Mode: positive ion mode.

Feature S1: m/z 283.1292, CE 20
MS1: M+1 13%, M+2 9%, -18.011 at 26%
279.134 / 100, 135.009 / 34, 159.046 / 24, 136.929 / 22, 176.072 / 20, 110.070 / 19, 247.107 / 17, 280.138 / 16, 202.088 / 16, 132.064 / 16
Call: Reads as metal adduct ion. tR 10.2 min.

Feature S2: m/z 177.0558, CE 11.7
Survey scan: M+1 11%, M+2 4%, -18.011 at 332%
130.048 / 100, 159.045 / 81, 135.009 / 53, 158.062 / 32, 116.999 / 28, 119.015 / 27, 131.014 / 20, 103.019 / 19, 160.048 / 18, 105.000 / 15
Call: Reads as iron adduct ion (FeC6H17O2+). tR 10.1 min.

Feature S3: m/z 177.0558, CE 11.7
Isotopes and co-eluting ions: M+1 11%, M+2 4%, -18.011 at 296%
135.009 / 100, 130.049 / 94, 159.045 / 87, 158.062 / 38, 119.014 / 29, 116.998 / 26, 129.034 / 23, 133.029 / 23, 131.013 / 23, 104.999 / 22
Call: Reads as iron adduct ion (FeC6H17O2+). tR 10.2 min.

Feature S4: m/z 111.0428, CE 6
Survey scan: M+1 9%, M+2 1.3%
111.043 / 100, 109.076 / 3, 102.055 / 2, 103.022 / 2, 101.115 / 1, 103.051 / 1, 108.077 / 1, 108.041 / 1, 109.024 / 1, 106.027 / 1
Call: No annotation. tR 10.3 min.

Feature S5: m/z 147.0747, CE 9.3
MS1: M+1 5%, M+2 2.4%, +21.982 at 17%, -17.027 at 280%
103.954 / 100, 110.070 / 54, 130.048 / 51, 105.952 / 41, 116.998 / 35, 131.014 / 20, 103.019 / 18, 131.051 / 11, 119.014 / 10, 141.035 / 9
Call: Precursor loses NH3 to 130.048. Fragments with one fitting formula: 130.048 C5H8NO3+, 110.070 C5H8N3+. Commonly read as 110.070 (histidine immonium), though other structures fit. tR 10.2 min.

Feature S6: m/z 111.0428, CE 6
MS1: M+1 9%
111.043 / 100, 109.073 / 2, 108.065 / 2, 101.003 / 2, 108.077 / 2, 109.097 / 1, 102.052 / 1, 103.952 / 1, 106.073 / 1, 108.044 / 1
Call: Best ion formula, uncertain: C6H7O2+. May be an in-source fragment. tR 9.9 min.

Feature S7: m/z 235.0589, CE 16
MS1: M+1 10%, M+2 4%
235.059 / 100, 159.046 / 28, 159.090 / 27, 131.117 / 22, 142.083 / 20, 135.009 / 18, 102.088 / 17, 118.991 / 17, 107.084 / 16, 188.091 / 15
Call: Not annotated. tR 10.2 min.

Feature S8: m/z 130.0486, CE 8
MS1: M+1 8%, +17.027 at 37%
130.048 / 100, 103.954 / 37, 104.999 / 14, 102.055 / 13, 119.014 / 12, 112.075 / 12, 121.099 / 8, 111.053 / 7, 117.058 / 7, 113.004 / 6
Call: Best ion formula, uncertain: C5H8NO3+. tR 10.3 min.

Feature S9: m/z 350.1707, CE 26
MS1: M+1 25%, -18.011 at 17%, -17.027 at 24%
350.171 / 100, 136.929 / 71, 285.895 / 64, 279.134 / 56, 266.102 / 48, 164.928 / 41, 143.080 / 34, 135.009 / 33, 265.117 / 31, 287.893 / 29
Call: Fragments with one fitting formula: 143.080 C6H11N2O2+. tR 10.0 min.

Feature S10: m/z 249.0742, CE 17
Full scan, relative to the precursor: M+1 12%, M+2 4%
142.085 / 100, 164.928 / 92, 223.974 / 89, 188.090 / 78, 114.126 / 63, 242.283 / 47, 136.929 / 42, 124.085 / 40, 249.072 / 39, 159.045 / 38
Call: Fragments with one fitting formula: 124.085 C6H10N3+. tR 10.0 min.

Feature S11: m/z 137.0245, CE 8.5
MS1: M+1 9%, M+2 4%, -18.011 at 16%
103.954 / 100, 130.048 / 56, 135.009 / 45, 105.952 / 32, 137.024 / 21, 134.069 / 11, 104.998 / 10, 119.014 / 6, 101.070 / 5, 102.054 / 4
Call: Unknown. tR 10.1 min.

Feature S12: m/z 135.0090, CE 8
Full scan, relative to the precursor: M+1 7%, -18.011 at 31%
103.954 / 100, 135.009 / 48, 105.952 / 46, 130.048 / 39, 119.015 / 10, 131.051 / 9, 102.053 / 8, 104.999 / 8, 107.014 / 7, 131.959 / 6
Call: Unknown. tR 10.1 min.

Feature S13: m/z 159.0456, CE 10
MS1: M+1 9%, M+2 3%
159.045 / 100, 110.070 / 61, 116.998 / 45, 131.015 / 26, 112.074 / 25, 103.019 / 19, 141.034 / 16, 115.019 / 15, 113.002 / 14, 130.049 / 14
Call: Best ion formula, uncertain: C7H11O2S+. May be an in-source fragment. tR 10.3 min.

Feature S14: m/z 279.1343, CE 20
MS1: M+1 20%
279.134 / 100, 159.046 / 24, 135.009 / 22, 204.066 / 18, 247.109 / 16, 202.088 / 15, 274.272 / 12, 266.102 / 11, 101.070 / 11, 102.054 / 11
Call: Precursor loses CH4O to 247.109. Fragments with one fitting formula: 102.054 C4H8NO2+, 101.070 C4H9N2O+. tR 10.4 min.

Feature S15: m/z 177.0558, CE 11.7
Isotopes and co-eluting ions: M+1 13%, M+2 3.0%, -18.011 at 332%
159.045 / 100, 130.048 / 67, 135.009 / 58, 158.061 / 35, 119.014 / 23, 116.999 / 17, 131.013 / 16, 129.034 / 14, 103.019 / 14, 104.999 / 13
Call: Reads as iron adduct ion (FeC6H17O2+). tR 10.3 min.

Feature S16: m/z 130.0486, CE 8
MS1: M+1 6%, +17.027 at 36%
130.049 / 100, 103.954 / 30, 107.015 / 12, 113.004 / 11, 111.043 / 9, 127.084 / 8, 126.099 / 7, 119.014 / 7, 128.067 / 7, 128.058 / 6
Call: Best ion formula, uncertain: C5H8NO3+. tR 10.2 min.

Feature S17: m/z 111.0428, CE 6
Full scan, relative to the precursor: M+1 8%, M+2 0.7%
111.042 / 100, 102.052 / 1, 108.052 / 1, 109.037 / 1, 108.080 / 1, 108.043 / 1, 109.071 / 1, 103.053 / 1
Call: Best ion formula, uncertain: C6H7O2+. May be an in-source fragment. tR 10.1 min.

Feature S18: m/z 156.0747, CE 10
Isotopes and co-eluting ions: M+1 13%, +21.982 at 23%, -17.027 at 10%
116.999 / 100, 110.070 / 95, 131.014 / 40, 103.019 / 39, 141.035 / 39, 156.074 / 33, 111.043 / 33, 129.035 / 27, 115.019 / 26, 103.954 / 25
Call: Likely histidine, NC(Cc1c[nH]cn1)C(=O)O (C6H9N3O2, [M+H]+). Much of the strong signal is not assigned to this ion. tR 10.3 min.

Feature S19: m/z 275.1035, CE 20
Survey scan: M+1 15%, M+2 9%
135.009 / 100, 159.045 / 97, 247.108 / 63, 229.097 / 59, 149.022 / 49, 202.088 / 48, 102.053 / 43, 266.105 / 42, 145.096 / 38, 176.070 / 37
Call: Precursor loses CO to 247.108, CH2O2 to 229.097. Tentative formulas, best first: C11H19N2O4S+ 0.80. Top candidate: [M+H]+ of C11H18N2O4S. Under C11H19N2O4S+: main product ions: 247.108 C10H19N2O3S+, 202.088 C9H16NO2S+, 159.045 C7H11O2S+, 149.022 C8H5O3+, 145.096 C6H13N2O2+, 135.009 C4H7O3S+, 102.053 C4H8NO2+. tR 10.3 min.

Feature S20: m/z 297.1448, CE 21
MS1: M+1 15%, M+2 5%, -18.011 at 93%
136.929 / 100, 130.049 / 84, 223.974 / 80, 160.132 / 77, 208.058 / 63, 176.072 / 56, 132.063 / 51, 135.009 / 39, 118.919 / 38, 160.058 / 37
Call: Fragments with one fitting formula: 130.049 C5H8NO3+. tR 10.3 min.

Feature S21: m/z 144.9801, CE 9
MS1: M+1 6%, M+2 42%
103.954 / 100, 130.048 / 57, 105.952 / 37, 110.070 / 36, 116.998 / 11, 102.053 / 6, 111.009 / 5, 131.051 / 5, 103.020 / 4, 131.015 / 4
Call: Not annotated. tR 10.4 min.

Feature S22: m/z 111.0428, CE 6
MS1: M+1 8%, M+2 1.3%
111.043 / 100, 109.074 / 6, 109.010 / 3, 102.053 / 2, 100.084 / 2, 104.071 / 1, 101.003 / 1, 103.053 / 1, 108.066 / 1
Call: No annotation. tR 10.2 min.

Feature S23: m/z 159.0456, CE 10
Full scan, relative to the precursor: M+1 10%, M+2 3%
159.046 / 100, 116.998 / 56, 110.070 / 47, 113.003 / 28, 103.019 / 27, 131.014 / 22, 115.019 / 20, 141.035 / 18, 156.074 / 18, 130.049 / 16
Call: Precursor loses H2O to 141.035, C2H4 to 131.014, C3H6 to 116.998, C2H6O to 113.003. tR 10.1 min.

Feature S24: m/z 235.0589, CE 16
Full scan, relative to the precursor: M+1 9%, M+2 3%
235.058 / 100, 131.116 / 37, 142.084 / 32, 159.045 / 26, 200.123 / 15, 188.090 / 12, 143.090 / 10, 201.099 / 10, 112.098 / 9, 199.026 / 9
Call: No confident match or formula. tR 10.1 min.

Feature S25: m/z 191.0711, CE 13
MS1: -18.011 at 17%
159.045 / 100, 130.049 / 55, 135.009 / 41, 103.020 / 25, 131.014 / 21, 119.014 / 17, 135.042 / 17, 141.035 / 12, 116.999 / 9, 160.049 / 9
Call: Reads as iron adduct ion (FeC7H19O2+). tR 10.2 min.

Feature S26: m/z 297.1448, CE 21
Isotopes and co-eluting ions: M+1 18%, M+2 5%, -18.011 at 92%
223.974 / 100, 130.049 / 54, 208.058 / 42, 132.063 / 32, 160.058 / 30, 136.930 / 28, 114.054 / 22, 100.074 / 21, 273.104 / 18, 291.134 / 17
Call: Fragments with one fitting formula: 130.049 C5H8NO3+, 114.054 C5H8NO2+. tR 9.9 min.

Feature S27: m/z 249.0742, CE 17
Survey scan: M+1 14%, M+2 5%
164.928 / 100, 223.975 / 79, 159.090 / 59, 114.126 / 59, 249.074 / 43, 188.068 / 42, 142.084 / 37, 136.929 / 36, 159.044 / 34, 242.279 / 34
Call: Not annotated. tR 10.3 min.

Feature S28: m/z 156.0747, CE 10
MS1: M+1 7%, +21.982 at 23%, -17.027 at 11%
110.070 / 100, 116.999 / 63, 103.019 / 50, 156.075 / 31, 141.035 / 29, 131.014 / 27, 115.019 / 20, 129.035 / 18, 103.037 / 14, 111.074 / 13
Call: Likely histidine, NC(Cc1c[nH]cn1)C(=O)O (C6H9N3O2, [M+H]+). Much of the strong signal is not assigned to this ion. tR 10.0 min.

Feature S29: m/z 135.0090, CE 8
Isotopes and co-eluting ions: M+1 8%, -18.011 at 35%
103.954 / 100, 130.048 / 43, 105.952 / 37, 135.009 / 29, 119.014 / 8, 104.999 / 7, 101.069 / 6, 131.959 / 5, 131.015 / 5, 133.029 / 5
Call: Not annotated. tR 10.2 min.

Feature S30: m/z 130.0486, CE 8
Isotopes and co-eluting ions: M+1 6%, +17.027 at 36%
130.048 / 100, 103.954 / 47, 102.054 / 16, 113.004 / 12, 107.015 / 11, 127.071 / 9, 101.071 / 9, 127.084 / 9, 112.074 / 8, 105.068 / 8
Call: Best ion formula, uncertain: C5H8NO3+. tR 10.1 min.

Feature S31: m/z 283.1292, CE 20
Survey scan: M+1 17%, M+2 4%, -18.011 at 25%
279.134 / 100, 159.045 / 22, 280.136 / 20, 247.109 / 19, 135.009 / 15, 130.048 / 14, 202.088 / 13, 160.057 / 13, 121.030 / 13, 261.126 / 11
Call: Best ion formula, uncertain: C10H23N2O5S+. A better scan would help confirm this. Much of the strong signal is not assigned to this ion. tR 10.1 min.

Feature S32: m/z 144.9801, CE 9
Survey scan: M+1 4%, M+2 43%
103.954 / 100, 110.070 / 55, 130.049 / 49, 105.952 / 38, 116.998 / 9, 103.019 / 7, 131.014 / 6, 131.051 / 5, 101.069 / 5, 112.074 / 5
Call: No confident match or formula. tR 10.1 min.

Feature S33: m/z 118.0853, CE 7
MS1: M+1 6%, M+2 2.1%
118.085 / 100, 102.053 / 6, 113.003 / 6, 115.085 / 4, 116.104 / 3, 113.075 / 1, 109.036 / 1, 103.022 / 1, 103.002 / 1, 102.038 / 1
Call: Composition C5H12NO2+; not identified further. A better scan would help confirm this. tR 10.2 min.

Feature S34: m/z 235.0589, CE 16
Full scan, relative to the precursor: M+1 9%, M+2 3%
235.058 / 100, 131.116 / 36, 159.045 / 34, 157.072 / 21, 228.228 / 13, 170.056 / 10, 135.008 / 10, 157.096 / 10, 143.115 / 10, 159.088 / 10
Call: No annotation. tR 10.3 min.

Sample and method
Organism: Homo sapiens
Acquired on: Agilent 6550 QTOF
Material: follicular fluid
Method: HILIC positive mode
Run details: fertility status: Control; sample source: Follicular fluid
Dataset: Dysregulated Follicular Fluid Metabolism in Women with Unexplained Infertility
